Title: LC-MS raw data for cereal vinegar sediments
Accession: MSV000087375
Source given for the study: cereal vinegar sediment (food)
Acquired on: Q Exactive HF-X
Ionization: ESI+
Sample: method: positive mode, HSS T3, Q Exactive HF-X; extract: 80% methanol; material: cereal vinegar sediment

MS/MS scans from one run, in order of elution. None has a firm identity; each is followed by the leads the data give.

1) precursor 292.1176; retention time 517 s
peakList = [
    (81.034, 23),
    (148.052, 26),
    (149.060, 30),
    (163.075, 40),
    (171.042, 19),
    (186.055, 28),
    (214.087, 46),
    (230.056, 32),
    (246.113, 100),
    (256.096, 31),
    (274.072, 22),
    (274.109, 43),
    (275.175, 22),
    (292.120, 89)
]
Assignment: The ion is C15H18NO5+. Estimated probability 1.00.
Assigned peaks: m/z 292.120 precursor; m/z 274.109 C15H16NO4+ (loss of H2O); m/z 214.087 C13H12NO2+ (loss of C2H6O3); m/z 186.055 C11H8NO2+; m/z 149.060 C9H9O2+; m/z 148.052 C9H8O2+•; m/z 81.034 C5H5O+

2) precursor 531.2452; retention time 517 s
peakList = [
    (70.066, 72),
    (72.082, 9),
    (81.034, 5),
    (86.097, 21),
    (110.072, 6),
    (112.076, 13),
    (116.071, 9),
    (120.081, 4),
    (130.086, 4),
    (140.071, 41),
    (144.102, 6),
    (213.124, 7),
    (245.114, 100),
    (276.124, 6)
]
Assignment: Low-mass fragments fit 144.102 C7H14NO2+, 140.071 C7H10NO2+, 116.071 C5H10NO2+, 112.076 C6H10NO+, 110.072 C5H8N3+, 86.097 C5H12N+, 72.082 C4H10N+, 70.066 C4H8N+. Possible markers: 86.097 (leucine or isoleucine immonium), 70.066 (proline immonium). Tentative formulas, best first: C26H35N4O8+ 0.13.

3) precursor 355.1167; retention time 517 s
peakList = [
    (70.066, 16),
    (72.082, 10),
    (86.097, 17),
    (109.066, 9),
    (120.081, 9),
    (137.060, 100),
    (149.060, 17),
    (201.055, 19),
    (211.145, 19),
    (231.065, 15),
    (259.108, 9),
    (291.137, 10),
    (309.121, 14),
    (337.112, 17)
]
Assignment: Low-mass fragments fit 120.081 C8H10N+, 109.066 C7H9O+, 86.097 C5H12N+, 72.082 C4H10N+, 70.066 C4H8N+. Possible markers: 86.097 (leucine or isoleucine immonium), 70.066 (proline immonium).

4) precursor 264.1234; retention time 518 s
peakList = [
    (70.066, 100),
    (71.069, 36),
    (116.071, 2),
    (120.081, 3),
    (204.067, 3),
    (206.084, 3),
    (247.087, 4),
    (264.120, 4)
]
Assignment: Likely formula C14H17NO4 ([M+H]+, ion C14H18NO4+). Class: Carboxylic acids and derivatives. Estimated probability 0.86.
Assigned peaks: m/z 70.066 C4H8N+

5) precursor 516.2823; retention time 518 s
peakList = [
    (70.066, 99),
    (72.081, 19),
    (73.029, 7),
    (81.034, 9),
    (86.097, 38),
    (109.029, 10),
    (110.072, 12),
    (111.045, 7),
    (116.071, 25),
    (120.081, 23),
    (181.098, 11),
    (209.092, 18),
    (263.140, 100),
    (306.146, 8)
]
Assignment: Low-mass fragments fit 120.081 C8H10N+, 116.071 C5H10NO2+, 111.045 C6H7O2+, 110.072 C5H8N3+, 109.029 C6H5O2+, 86.097 C5H12N+, 81.034 C5H5O+, 73.029 C3H5O2+, 72.081 C4H10N+, 70.066 C4H8N+. Possible markers: 120.081 (phenylalanine immonium), 86.097 (leucine or isoleucine immonium), 70.066 (proline immonium).

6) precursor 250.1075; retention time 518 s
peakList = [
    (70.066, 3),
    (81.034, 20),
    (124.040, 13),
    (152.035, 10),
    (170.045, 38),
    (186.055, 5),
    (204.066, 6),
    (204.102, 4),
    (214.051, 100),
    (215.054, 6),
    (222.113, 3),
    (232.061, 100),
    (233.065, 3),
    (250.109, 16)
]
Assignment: Ion formula probably C13H16NO4+. This ion alone may not settle the call. Some main peaks are unassigned, so the spectrum may be mixed.

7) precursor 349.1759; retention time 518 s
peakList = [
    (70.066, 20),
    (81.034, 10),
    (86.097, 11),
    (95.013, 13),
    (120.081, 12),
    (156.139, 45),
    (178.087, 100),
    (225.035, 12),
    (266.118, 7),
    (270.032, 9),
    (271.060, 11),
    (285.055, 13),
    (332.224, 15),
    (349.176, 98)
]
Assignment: Likely formula C18H24N2O5 ([M+H]+, ion C18H25N2O5+). Estimated probability 0.82.
Assigned peaks: m/z 349.176 precursor; m/z 266.118 C17H16NO2+ (loss of CH9NO3); m/z 178.087 C10H12NO2+; m/z 156.139 C9H18NO+; m/z 120.081 C8H10N+; m/z 95.013 C5H3O2+; m/z 86.097 C5H12N+; m/z 81.034 C5H5O+; m/z 70.066 C4H8N+

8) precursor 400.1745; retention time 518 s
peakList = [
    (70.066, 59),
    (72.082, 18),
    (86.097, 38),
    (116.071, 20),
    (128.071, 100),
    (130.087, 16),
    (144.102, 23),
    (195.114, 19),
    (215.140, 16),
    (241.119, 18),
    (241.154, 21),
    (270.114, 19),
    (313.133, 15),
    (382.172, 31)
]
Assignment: Low-mass fragments fit 144.102 C7H14NO2+, 130.087 C6H12NO2+, 128.071 C6H10NO2+, 116.071 C5H10NO2+, 86.097 C5H12N+, 72.082 C4H10N+, 70.066 C4H8N+. Possible markers: 86.097 (leucine or isoleucine immonium), 70.066 (proline immonium).

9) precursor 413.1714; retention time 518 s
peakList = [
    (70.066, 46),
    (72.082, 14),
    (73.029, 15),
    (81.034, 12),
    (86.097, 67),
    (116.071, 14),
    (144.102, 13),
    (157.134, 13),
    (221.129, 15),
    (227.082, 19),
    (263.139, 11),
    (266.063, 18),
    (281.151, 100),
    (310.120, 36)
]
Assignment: Low-mass fragments fit 157.134 C8H17N2O+, 144.102 C7H14NO2+, 116.071 C5H10NO2+, 86.097 C5H12N+, 81.034 C5H5O+, 73.029 C3H5O2+, 72.082 C4H10N+, 70.066 C4H8N+. Possible markers: 86.097 (leucine or isoleucine immonium), 70.066 (proline immonium). Tentative formulas, best first: C23H21N6O2+ 0.22.

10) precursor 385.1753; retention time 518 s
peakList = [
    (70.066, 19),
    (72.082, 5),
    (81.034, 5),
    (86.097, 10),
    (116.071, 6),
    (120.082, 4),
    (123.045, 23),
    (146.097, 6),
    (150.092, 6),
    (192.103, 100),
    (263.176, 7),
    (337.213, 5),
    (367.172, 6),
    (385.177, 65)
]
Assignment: Likely formula C21H24N2O5 ([M+H]+, ion C21H25N2O5+). Class: Carboxylic acids and derivatives. Estimated probability 0.84.
Assigned peaks: m/z 385.177 precursor; m/z 192.103 C11H14NO2+; m/z 150.092 C9H12NO+; m/z 146.097 C10H12N+; m/z 123.045 C7H7O2+; m/z 120.082 C8H10N+; m/z 116.071 C5H10NO2+; m/z 86.097 C5H12N+; m/z 81.034 C5H5O+; m/z 72.082 C4H10N+; m/z 70.066 C4H8N+

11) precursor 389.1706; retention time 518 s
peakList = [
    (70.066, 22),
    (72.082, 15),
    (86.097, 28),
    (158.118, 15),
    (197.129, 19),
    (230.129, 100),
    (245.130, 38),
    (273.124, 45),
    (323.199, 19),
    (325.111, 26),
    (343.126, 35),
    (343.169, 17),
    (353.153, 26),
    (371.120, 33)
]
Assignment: Low-mass fragments fit 158.118 C8H16NO2+, 86.097 C5H12N+, 72.082 C4H10N+, 70.066 C4H8N+. Possible markers: 86.097 (leucine or isoleucine immonium), 70.066 (proline immonium).

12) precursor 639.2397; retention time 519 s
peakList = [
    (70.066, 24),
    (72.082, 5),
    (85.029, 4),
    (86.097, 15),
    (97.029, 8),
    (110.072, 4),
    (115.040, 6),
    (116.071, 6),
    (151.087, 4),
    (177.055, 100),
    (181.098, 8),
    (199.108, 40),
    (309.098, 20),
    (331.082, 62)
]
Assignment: Tentative formulas, best first: C29H39N2O14+ 0.55. Assuming C29H39N2O14+: assigned ions: 331.082 C17H15O7+, 309.098 C15H17O7+, 199.108 C9H15N2O3+, 181.098 C9H13N2O2+, 177.055 C10H9O3+, 151.087 C8H11N2O+, 116.071 C5H10NO2+, 115.040 C5H7O3+, 97.029 C5H5O2+, 86.097 C5H12N+, 85.029 C4H5O2+, 72.082 C4H10N+, 70.066 C4H8N+.

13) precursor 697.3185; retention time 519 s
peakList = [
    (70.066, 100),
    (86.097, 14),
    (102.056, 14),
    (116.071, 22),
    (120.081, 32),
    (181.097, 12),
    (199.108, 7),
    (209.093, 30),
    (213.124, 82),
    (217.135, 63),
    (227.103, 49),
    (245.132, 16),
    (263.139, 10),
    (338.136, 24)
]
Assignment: Low-mass fragments fit 120.081 C8H10N+, 116.071 C5H10NO2+, 102.056 C4H8NO2+, 86.097 C5H12N+, 70.066 C4H8N+. Possible markers: 120.081 (phenylalanine immonium), 70.066 (proline immonium).

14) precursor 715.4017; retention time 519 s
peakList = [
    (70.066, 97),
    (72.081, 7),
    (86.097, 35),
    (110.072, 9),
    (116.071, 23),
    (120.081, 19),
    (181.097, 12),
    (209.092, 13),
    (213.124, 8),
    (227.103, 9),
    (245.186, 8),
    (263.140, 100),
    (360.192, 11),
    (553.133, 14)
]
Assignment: Low-mass fragments fit 120.081 C8H10N+, 116.071 C5H10NO2+, 110.072 C5H8N3+, 86.097 C5H12N+, 72.081 C4H10N+, 70.066 C4H8N+. Possible markers: 120.081 (phenylalanine immonium), 86.097 (leucine or isoleucine immonium), 70.066 (proline immonium).

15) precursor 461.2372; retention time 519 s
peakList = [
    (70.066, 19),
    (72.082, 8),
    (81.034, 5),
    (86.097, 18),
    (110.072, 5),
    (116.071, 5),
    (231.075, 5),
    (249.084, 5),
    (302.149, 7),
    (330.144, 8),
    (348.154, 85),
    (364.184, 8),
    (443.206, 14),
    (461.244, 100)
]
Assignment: Low-mass fragments fit 116.071 C5H10NO2+, 110.072 C5H8N3+, 86.097 C5H12N+, 81.034 C5H5O+, 72.082 C4H10N+, 70.066 C4H8N+. Possible markers: 86.097 (leucine or isoleucine immonium), 70.066 (proline immonium).
